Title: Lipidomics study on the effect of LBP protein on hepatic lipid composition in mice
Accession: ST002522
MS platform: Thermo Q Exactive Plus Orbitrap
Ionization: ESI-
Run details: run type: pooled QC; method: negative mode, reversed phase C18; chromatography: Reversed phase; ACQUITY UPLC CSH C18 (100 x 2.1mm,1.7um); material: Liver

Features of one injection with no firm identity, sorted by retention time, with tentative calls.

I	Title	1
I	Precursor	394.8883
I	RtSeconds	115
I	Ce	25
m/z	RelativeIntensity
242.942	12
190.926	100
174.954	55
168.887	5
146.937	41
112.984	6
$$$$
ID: Likely inorganic or metal-containing ion.

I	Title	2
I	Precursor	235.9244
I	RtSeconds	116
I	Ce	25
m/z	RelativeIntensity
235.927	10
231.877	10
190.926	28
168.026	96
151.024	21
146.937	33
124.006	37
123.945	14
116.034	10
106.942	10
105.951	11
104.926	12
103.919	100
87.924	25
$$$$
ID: Likely inorganic or metal-containing ion. A better scan would help confirm this.

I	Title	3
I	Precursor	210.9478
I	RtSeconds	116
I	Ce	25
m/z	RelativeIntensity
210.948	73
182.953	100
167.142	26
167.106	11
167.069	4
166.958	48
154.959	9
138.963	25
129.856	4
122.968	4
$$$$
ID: Likely inorganic or metal-containing ion.

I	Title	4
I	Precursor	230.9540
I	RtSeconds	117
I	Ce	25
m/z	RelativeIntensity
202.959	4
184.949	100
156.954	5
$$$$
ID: Likely inorganic or metal-containing ion.

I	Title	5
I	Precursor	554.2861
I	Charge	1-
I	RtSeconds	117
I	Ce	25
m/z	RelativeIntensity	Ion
329.246	100	C22H33O2-
285.257	26	C21H33-
279.229	5
242.042	6	C6H13NO7P-
231.208	4
140.010	5	C2H7NO4P-
$$$$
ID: Ion formula probably C28H45NO8P-.

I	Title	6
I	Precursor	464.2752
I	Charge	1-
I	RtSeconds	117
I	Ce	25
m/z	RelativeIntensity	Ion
464.274	32	precursor
267.231	100	C17H31O2-
196.036	6	C5H11NO5P-
$$$$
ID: Probably LPE 17:1, C22H44NO7P, as [M-H]-.

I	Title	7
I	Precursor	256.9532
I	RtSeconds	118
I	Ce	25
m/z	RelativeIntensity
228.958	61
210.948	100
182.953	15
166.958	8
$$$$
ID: Likely inorganic or metal-containing ion.

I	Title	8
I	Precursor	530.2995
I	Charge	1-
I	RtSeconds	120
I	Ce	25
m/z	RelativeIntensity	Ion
480.307	44
305.246	100
255.231	45	C16H31O2-
242.078	4
224.067	7	C7H15NO5P-
$$$$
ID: Probably LPC 16:0, C24H50NO7P, as [M+Cl]-.

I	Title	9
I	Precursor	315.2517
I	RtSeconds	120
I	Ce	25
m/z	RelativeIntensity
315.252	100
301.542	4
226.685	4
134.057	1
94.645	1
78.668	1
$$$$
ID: Ion formula probably C18H35O4-. A better scan would help confirm this.

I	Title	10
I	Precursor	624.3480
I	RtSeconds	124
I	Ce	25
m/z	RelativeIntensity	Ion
480.306	86	C23H47NO7P-
255.231	57	C16H31O2-
248.123	18
180.875	16
128.958	100
101.023	71	C4H5O3-
$$$$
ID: Ion formula probably C29H55NO11P-. The spectrum may be mixed.

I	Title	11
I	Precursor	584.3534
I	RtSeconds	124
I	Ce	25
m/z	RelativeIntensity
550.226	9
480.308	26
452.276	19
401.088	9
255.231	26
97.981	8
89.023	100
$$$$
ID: Ion formula probably C27H55NO10P-. This ion alone may not settle the call. Much of the strong signal is not assigned to this ion.

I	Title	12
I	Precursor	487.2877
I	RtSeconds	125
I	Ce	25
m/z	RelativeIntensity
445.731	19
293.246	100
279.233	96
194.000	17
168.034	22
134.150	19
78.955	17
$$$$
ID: The ion is C25H43O9-. A better scan would help confirm this.

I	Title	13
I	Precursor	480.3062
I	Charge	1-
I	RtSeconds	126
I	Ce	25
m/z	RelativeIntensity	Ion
480.306	32	precursor
255.231	100	C16H31O2-
224.067	10	C7H15NO5P-
$$$$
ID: C23H47NO7P-; most likely C23H48NO7P as [M-H]-. No structure assigned.
Candidates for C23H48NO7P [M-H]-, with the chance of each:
- CCCCCCCCCCCCCCCC(=O)OCC(O)COP(=O)(O)OCCN(C)C 30%
- other 70%

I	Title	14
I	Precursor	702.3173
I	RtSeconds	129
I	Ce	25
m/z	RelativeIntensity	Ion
180.971	8	CH4F2O6P-
112.984	100
$$$$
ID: Ion formula probably C31H52F3NO11P-. This ion alone may not settle the call.

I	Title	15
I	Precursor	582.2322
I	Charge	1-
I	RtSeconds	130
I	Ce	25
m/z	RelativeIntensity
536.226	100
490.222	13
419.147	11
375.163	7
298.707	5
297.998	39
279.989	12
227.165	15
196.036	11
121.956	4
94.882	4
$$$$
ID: Neutral losses: CH2O2 to 536.226.

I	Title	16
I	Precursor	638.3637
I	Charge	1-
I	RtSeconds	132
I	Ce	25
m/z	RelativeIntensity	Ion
638.370	14	precursor
619.551	11
578.346	34
255.230	29	C16H31O2-
137.179	10
115.038	100	C5H7O3-
$$$$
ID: Ion formula probably C30H57NO11P-. Class: Glycerophospholipids. A better scan would help confirm this.

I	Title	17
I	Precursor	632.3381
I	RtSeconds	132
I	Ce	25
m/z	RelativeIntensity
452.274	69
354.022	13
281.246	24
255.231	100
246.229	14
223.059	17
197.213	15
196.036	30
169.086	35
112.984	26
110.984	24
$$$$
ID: Neutral losses: C6H12O6 to 452.274.

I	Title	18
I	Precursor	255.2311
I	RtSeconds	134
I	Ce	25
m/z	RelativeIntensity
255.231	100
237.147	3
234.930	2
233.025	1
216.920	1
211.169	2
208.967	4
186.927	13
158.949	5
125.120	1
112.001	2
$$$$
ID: The ion is C16H31O2-. Possibly formed in the source.

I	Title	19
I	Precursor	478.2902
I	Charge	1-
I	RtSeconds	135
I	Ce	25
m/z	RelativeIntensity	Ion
478.291	34	precursor
281.246	100	C18H33O2-
196.036	10	C5H11NO5P-
$$$$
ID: A weak lead: LPE 18:1, C23H46NO7P, [M-H]-.

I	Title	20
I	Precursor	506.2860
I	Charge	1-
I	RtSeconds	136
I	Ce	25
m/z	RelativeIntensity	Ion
281.247	100	C18H33O2-
224.067	8	C7H15NO5P-
$$$$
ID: Ion formula probably C24H45NO8P-.

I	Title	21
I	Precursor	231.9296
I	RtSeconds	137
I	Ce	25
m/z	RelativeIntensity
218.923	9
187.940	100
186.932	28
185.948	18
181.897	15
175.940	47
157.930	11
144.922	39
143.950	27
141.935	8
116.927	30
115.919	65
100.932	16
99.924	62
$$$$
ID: Likely inorganic or metal-containing ion.

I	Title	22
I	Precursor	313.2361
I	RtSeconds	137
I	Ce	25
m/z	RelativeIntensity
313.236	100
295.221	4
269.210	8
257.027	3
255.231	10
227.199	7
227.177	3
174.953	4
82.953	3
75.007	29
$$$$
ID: C18H33O4-; most likely C18H34O4 as [M-H]-. No structure assigned.

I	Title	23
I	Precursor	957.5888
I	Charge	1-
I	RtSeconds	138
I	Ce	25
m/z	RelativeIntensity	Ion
478.291	100	C23H45NO7P-
406.347	5
281.280	7
281.246	87	C18H33O2-
230.284	5
143.816	5
$$$$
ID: Ion formula probably C46H91N2O14P2-. A better scan would help confirm this.

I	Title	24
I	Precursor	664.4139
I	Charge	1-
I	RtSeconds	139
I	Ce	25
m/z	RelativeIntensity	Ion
664.415	32	precursor
605.340	9	C30H54O10P- (loss of C3H9N)
604.358	5	C30H55NO9P- (loss of C3H8O)
480.305	10	C23H47NO7P-
255.231	67	C16H31O2-
201.111	100	C10H17O4-
125.095	46	C8H13O-
115.038	5
$$$$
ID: C33H63NO10P-; most likely C33H64NO10P as [M-H]-. No structure assigned. Class: Glycerophospholipids.

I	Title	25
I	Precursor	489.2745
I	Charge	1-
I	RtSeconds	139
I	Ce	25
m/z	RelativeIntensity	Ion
489.279	9	precursor
283.108	100	C14H20O4P-
$$$$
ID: Ion formula probably C28H42O5P-. A better scan would help confirm this.

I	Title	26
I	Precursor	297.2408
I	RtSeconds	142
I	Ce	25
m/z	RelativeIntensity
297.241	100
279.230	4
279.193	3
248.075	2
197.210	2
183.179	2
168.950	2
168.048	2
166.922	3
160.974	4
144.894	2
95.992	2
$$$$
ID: Ion formula probably C18H33O3-. A better scan would help confirm this.

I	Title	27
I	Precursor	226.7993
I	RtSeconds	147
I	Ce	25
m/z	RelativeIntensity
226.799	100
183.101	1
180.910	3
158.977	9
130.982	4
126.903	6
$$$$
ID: Likely inorganic or metal-containing ion.

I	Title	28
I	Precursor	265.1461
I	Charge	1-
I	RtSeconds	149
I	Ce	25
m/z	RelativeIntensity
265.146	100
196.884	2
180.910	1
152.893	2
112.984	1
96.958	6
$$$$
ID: Likely inorganic or metal-containing ion.

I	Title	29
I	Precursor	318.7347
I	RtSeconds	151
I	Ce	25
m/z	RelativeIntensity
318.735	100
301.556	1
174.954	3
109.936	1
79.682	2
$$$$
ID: Likely inorganic or metal-containing ion. A better scan would help confirm this.
